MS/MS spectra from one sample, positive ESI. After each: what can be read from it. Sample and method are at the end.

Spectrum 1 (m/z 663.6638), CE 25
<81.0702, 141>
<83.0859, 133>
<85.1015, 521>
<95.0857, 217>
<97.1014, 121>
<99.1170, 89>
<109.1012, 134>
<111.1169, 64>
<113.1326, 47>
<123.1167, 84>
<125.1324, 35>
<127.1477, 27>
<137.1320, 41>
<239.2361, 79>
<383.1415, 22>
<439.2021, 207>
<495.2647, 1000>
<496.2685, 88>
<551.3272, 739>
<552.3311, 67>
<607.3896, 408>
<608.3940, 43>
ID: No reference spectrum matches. Formula: undetermined. Fragments with one fitting formula: 123.1167 C9H15+, 111.1169 C8H15+, 109.1012 C8H13+, 99.1170 C7H15+, 97.1014 C7H13+, 95.0857 C7H11+, 85.1015 C6H13+, 83.0859 C6H11+, 81.0702 C6H9+. The spectrum may be mixed. Retention 1133 s.

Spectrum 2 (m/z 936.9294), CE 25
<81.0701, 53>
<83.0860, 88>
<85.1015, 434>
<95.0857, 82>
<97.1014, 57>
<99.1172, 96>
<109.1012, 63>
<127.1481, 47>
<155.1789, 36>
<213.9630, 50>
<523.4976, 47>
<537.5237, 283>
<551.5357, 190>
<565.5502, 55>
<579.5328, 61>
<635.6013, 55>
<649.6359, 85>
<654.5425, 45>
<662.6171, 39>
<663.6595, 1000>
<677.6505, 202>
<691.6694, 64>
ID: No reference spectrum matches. Formula: undetermined. Fragments with one fitting formula: 109.1012 C8H13+, 99.1172 C7H15+, 97.1014 C7H13+, 95.0857 C7H11+, 85.1015 C6H13+, 83.0860 C6H11+, 81.0701 C6H9+. Retention 1135 s.

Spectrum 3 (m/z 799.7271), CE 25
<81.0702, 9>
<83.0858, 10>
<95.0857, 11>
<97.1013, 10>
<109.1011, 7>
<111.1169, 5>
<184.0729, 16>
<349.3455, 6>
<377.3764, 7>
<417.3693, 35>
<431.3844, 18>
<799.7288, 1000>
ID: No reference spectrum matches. Formula: undetermined. Fragments with one fitting formula: 111.1169 C8H15+, 109.1011 C8H13+, 97.1013 C7H13+, 95.0857 C7H11+, 83.0858 C6H11+, 81.0702 C6H9+. Retention 1135 s.

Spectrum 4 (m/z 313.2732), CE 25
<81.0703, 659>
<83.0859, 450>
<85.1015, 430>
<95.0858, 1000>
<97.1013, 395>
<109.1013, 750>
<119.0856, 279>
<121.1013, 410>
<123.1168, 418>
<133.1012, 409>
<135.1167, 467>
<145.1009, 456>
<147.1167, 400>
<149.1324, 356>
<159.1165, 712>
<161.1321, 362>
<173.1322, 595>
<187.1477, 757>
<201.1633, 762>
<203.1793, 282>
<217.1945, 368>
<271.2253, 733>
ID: Tentative composition C19H37O3+. This scan alone may not settle the call. Estimated probability 0.80. The spectrum may be mixed. Retention 1134 s.
Fragment ions: 81.0703 = C6H9+ | 83.0859 = C6H11+ | 85.1015 = C6H13+ | 95.0858 = C7H11+ | 97.1013 = C7H13+ | 109.1013 = C8H13+ | 119.0856 = C9H11+ (C10H26O3 lost) | 121.1013 = C9H13+ (C10H24O3 lost) | 123.1168 = C9H15+ (C10H22O3 lost) | 133.1012 = C10H13+ (C9H24O3 lost) | 135.1167 = C10H15+ (C9H22O3 lost) | 145.1009 = C11H13+ (C8H24O3 lost) | 147.1167 = C11H15+ (C8H22O3 lost) | 149.1324 = C11H17+ (C8H20O3 lost) | 159.1165 = C12H15+ (C7H22O3 lost) | 161.1321 = C12H17+ (C7H20O3 lost) | 217.1945 = C16H25+ (C3H12O3 lost)

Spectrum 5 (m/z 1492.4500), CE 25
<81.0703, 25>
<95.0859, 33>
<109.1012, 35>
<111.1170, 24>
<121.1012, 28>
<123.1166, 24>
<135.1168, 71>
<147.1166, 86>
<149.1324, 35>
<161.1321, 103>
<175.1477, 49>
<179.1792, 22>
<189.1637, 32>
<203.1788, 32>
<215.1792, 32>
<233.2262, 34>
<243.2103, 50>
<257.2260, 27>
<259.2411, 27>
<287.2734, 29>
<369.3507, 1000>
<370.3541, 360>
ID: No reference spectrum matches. Formula: undetermined. Fragments with one fitting formula: 161.1321 C12H17+, 147.1166 C11H15+, 135.1168 C10H15+. Retention 1134 s.

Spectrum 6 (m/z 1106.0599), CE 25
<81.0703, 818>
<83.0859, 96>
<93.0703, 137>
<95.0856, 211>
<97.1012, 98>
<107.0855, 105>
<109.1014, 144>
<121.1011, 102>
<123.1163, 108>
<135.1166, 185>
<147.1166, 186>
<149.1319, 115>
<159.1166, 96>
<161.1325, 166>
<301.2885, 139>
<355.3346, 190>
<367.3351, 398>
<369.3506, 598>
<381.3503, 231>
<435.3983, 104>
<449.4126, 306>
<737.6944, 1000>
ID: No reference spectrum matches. Formula: undetermined. Fragments with one fitting formula: 161.1325 C12H17+, 159.1166 C12H15+, 147.1166 C11H15+, 135.1166 C10H15+, 121.1011 C9H13+, 109.1014 C8H13+, 107.0855 C8H11+, 97.1012 C7H13+, 95.0856 C7H11+, 93.0703 C7H9+, 83.0859 C6H11+, 81.0703 C6H9+. Retention 1134 s.

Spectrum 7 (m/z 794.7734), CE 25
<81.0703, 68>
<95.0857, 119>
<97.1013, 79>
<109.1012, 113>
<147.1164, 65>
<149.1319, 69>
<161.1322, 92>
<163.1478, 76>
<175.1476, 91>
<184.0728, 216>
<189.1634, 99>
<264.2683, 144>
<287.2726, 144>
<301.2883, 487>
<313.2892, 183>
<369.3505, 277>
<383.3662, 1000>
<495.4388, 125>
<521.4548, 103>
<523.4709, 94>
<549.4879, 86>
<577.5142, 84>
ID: Tentative composition C54H100NO2+. Retention 1135 s.

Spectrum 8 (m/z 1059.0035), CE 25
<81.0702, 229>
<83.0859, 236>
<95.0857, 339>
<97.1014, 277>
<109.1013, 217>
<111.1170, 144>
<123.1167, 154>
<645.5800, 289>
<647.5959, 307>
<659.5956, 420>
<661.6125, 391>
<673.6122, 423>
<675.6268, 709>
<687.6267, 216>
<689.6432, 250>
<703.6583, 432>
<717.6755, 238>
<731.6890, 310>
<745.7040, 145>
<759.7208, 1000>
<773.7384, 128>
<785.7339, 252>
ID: Ion C68H132NO6+, likely [M+NH4]+ of C68H128O6; structure open. Likely class: Glycerolipids. Estimated probability 0.87. Retention 1133 s.
Fragment ions: 81.0702 = C6H9+ | 83.0859 = C6H11+ | 95.0857 = C7H11+ | 97.1014 = C7H13+ | 109.1013 = C8H13+ | 111.1170 = C8H15+ | 123.1167 = C9H15+ | 645.5800 = C42H77O4+ | 647.5959 = C42H79O4+ | 659.5956 = C43H79O4+ | 661.6125 = C43H81O4+ | 673.6122 = C44H81O4+ | 675.6268 = C44H83O4+ | 689.6432 = C45H85O4+ | 703.6583 = C46H87O4+ | 717.6755 = C47H89O4+ | 759.7208 = C50H95O4+ | 773.7384 = C51H97O4+

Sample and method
Organism or sample type: Homo sapiens
Acquired on: ABI Sciex 6600 TripleTOF
Genotype: circLARP2 knockout
Material: Cultured cells
Strain: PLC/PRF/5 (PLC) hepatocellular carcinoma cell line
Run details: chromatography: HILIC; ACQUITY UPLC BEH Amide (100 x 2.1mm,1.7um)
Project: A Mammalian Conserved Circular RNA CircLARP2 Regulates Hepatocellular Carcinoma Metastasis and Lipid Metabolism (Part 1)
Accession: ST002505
